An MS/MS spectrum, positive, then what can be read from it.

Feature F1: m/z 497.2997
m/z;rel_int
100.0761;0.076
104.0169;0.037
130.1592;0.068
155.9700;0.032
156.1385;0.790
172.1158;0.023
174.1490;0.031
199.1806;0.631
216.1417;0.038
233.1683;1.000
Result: Small ions: 156.1385 C9H18NO+, 130.1592 C8H20N+, 100.0761 C5H10NO+. Formula: undetermined. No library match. RT = 11.5 min

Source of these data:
Instrument: Q Exactive
Run type: blank
Method: positive mode
Title: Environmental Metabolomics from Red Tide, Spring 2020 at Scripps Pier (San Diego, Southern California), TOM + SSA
